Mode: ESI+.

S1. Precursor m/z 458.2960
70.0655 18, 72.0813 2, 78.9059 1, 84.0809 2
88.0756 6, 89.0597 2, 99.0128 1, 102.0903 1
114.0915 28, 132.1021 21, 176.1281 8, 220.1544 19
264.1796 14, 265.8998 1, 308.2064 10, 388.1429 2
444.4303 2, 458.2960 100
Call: Ion C20H44NO10+, likely [M+H]+ of C20H43NO10; structure open. Retention time: 98 s.
Candidates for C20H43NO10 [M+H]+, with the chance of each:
- OCCOCCOCCOCCNCCOCCOCCOCCOCCOCCO, p=34%
- OCCOCCOCCOCCOCCNCCOCCOCCOCCOCCO, p=16%
- none of these, p=50%
Annotated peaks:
- m/z 458.2960 precursor
- m/z 308.2064 C14H30NO6+
- m/z 264.1796 C12H26NO5+
- m/z 220.1544 C10H22NO4+
- m/z 176.1281 C8H18NO3+
- m/z 132.1021 C6H14NO2+
- m/z 114.0915 C6H12NO+
- m/z 89.0597 C4H9O2+
- m/z 88.0756 C4H10NO+
- m/z 84.0809 C5H10N+
- m/z 72.0813 C4H10N+
- m/z 70.0655 C4H8N+

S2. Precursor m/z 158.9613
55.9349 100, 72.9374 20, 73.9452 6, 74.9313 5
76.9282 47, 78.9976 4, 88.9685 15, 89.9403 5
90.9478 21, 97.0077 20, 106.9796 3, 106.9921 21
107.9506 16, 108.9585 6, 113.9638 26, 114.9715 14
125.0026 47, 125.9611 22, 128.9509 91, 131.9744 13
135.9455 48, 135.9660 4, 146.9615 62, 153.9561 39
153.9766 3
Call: Likely inorganic or metal-containing ion. Retention time: 99 s.

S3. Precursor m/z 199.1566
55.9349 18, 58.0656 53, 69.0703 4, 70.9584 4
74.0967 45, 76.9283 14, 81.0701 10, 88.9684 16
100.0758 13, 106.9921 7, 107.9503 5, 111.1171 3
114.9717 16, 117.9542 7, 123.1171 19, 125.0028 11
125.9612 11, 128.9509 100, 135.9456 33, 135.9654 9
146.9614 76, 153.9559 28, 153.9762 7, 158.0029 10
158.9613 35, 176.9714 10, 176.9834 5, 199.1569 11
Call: By mass alone: 123.1171 C9H15+, 74.0967 C4H12N+, 58.0656 C3H8N+. Retention time: 99 s.

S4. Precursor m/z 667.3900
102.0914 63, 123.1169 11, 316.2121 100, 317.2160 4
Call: By mass alone: 123.1169 C9H15+, 102.0914 C5H12NO+. Retention time: 100 s.

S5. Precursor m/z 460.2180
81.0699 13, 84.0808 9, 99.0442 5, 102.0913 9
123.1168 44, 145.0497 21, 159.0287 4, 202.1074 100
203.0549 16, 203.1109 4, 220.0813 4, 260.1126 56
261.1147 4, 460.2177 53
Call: Best ion formula, uncertain: C21H34NO10+. Retention time: 101 s.
Candidates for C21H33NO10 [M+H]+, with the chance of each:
- CC1(C)CC(OC(=O)CCC(=O)O)CC(C)(C)N1CCOC(=O)CCC(=O)OCC(=O)O (in silico), p=11%
- none of these, p=89%
Annotated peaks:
- m/z 460.2177 precursor
- m/z 260.1126 C11H18NO6+
- m/z 203.0549 C8H11O6+
- m/z 202.1074 C9H16NO4+
- m/z 145.0497 C6H9O4+
- m/z 123.1168 C9H15+
- m/z 102.0913 C5H12NO+
- m/z 99.0442 C5H7O2+
- m/z 84.0808 C5H10N+
- m/z 81.0699 C6H9+

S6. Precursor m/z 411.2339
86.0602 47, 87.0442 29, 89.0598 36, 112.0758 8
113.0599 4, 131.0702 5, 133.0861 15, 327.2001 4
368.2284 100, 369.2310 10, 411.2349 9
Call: Best ion formula, uncertain: C17H35N2O9+. This ion alone may not settle the call. Retention time: 101 s.
Annotated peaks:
- m/z 411.2349 precursor
- m/z 368.2284 C16H34NO8+ (HNCO lost)
- m/z 133.0861 C6H13O3+
- m/z 131.0702 C6H11O3+
- m/z 113.0599 C6H9O2+
- m/z 112.0758 C6H10NO+
- m/z 89.0598 C4H9O2+
- m/z 87.0442 C4H7O2+
- m/z 86.0602 C4H8NO+

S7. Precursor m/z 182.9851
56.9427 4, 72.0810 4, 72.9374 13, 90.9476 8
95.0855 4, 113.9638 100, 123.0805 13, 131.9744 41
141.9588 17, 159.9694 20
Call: Likely inorganic or metal-containing ion. Retention time: 102 s.

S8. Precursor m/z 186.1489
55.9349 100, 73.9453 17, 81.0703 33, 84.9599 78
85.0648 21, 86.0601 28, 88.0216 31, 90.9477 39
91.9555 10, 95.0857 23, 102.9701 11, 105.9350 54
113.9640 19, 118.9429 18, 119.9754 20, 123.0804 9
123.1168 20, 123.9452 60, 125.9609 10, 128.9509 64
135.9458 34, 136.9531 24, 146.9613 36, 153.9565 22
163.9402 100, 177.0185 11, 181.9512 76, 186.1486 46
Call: The ion is C10H20NO2+. Some main peaks are unassigned, so the spectrum may be mixed. Retention time: 102 s.

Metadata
Source given for the study: environmental samples
MS platform: Q Exactive
Preparation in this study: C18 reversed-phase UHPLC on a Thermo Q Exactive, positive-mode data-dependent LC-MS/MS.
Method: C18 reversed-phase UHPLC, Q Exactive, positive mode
Data set: EMP 500 Metabolomics
Keywords: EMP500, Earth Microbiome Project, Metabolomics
